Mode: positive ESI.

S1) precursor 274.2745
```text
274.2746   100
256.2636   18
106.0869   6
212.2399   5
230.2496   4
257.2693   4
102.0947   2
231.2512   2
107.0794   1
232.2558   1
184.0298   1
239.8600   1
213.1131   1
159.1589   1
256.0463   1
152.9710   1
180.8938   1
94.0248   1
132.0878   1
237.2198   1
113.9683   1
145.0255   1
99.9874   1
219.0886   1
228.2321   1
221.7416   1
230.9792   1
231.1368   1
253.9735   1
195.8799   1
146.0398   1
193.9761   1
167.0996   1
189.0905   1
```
Precursor loses H2O to 256.2636. Ion C16H36NO2+, likely [M+H]+ of C16H35NO2; structure open. tR 2.0 min.
Candidates, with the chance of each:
- Lauryldiethanolamine, CCCCCCCCCCCCN(CCO)CCO as [M+H]+, p=22%
- Palmitic acid, CCCCCCCCCCCCCCCC(=O)O as [M+NH4]+, p=4%
- none of these, p=74%

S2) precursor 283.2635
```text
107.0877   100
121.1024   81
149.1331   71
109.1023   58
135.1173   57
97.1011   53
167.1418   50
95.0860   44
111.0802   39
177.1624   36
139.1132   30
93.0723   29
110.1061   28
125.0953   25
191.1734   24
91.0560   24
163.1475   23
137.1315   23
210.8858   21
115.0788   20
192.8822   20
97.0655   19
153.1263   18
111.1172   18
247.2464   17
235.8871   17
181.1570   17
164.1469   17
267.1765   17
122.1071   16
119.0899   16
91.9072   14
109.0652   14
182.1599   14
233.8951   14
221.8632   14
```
Ion formula C18H35O2+; adduct and structure open. This scan alone may not settle the call. tR 2.7 min.

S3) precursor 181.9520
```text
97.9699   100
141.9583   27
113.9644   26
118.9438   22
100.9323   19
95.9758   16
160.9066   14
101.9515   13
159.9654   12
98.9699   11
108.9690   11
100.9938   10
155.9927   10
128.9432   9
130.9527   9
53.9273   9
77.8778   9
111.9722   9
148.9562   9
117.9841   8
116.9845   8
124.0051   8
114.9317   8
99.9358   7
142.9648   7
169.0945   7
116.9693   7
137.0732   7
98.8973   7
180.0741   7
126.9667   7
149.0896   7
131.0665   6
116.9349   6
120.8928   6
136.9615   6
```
Reads as inorganic or metal-containing ion. This scan alone may not settle the call. tR 8.3 min.

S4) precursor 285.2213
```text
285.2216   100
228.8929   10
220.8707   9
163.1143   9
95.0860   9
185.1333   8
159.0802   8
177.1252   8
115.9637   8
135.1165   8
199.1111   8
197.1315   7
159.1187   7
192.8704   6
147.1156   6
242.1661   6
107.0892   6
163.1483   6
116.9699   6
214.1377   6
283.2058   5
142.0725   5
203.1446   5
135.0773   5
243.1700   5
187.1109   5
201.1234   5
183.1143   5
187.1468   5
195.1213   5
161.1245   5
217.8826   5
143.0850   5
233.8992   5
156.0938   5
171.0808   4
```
Tentative composition C20H29O+. tR 2.9 min.

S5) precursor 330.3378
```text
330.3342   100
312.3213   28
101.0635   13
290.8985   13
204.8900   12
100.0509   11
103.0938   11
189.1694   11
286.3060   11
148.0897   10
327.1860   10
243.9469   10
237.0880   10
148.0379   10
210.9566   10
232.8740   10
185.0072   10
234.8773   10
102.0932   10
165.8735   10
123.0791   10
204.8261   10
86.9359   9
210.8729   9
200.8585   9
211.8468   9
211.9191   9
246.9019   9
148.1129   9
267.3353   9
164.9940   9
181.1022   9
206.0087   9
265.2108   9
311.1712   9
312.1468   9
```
Tentative composition C20H44NO2+. This scan alone may not settle the call. tR 2.3 min.

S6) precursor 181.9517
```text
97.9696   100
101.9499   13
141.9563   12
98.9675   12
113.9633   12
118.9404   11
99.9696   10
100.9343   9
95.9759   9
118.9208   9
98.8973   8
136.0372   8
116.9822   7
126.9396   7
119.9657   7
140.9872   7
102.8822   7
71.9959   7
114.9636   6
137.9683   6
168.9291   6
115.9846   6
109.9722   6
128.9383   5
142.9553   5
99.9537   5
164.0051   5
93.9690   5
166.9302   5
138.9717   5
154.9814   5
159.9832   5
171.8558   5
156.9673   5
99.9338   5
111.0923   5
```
Reads as inorganic or metal-containing ion. This scan alone may not settle the call. tR 4.4 min.

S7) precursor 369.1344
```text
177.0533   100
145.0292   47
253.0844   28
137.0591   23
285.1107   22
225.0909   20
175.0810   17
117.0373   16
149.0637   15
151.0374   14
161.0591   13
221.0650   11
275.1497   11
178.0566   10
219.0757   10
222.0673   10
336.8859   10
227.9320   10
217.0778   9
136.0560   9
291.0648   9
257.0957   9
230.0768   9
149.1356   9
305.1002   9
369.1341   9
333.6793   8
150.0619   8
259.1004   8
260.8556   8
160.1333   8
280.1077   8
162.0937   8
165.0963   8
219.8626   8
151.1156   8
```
Ion C21H21O6+, likely [M+H]+ of C21H20O6; structure open. tR 2.0 min.
Candidates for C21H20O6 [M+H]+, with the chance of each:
- COc1cc(C=CC(=O)CC(=O)C=Cc2cccc(O)c2OC)ccc1O, p=14%
- COc1cc(C=CC(=O)CC(=O)C=Cc2ccc(O)cc2OC)ccc1O, p=8%
- COc1ccc(C=CC(=O)CC(=O)C=Cc2cccc(O)c2OC)cc1O, p=6%
- COc1cc(C=CC(=O)CC(=O)C=Cc2ccc(O)c(CO)c2)ccc1O, p=5%
- COc1ccc(C=CC(=O)CC(=O)C=Cc2ccc(O)c(OC)c2)cc1O, p=5%
- none of these, p=62%

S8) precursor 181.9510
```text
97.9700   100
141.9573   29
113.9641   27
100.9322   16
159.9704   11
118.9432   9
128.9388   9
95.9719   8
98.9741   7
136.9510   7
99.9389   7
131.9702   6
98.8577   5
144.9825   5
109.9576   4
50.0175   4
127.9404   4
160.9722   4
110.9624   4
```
Reads as inorganic or metal-containing ion. tR 4.1 min.

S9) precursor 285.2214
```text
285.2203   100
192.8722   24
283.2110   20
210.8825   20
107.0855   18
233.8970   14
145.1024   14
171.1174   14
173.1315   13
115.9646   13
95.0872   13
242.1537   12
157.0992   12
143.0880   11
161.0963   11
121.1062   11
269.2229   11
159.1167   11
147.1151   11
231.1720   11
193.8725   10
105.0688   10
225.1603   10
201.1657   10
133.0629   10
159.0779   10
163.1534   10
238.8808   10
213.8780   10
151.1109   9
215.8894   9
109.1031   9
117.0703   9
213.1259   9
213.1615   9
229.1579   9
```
Precursor loses C4H8 to 229.1579. Tentative composition C20H29O+. tR 2.9 min.

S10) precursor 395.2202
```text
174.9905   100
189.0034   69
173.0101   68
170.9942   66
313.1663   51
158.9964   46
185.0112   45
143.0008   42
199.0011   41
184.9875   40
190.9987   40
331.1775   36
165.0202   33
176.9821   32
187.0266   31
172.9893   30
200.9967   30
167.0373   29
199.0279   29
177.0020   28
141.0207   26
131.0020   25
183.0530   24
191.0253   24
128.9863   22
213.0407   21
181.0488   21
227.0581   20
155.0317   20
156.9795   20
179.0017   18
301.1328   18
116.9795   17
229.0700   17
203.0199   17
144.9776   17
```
Reads as metal adduct ion. This scan alone may not settle the call. tR 7.2 min.

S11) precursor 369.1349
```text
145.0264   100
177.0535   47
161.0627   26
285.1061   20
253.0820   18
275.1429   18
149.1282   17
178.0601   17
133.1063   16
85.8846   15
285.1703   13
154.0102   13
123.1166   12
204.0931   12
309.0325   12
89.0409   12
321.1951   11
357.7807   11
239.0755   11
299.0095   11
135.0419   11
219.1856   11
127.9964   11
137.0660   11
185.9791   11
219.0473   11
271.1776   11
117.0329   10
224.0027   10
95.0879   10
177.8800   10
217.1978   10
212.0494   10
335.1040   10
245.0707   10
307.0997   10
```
Tentative composition C21H21O6+. Much of the strong signal is not assigned to this ion. tR 6.1 min.

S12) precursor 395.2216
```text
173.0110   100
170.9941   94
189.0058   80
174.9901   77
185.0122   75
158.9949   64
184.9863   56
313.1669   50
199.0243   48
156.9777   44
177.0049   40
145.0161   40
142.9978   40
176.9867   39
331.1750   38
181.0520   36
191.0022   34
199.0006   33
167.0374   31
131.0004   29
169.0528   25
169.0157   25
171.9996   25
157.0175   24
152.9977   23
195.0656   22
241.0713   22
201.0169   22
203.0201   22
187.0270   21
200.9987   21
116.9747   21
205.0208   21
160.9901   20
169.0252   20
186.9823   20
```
Reads as metal adduct ion. This scan alone may not settle the call. tR 3.1 min.

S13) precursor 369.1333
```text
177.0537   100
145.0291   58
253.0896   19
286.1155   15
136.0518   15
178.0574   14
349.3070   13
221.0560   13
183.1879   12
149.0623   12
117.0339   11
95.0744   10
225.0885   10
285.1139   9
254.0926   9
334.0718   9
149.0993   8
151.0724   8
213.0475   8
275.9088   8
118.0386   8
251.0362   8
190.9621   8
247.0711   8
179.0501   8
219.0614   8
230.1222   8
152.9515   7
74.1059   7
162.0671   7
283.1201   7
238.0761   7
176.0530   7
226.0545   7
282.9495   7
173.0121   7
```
Ion C21H21O6+, likely [M+H]+ of C21H20O6; structure open. tR 6.2 min.
Candidates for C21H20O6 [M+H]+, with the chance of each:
- COc1ccc(C=CC(=O)CC(=O)C=Cc2cccc(O)c2OC)cc1O, p=4%
- COc1ccc(C=CC(=O)CC(=O)C=Cc2ccc(O)c(OC)c2)cc1O, p=4%
- 1,7-bis(3-hydroxy-4-methoxyphenyl)hepta-1,6-diene-3,5-dione, COc1ccc(C=CC(=O)CC(=O)C=Cc2ccc(OC)c(O)c2)cc1O, p=3%
- none of these, p=89%

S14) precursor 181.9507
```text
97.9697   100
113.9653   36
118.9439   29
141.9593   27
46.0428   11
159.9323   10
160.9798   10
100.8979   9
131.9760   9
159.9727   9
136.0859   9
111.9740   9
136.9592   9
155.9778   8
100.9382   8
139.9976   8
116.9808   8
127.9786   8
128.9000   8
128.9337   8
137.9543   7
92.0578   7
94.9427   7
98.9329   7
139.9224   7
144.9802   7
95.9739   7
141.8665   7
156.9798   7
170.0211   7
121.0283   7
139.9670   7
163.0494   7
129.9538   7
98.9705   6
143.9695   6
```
Reads as inorganic or metal-containing ion. This scan alone may not settle the call. tR 8.4 min.

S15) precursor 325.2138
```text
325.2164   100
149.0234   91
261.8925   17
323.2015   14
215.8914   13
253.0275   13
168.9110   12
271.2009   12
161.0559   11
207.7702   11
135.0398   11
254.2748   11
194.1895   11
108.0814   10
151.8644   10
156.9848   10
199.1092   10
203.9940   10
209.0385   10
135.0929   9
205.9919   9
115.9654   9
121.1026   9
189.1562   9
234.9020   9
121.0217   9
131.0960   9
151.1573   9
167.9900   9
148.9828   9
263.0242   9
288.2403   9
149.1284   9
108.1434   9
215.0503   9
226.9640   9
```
Ion formula C20H30NaO2+; adduct and structure open. This ion alone may not settle the call. Much of the strong signal is not assigned to this ion. tR 2.6 min.

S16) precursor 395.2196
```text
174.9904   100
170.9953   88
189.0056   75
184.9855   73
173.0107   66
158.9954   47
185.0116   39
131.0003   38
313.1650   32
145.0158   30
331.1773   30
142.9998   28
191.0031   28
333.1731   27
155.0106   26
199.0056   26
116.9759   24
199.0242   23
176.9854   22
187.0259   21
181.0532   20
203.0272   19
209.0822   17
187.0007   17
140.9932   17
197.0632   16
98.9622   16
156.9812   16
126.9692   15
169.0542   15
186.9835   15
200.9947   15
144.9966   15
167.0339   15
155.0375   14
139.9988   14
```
Reads as metal adduct ion. This scan alone may not settle the call. tR 7.2 min.

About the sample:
Species: Homo sapiens
Mass spectrometer: maXis
Study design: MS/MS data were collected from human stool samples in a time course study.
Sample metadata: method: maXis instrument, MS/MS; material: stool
Title: Human Stool Study from Human Stool
Keywords: Human, Time Course, Stool
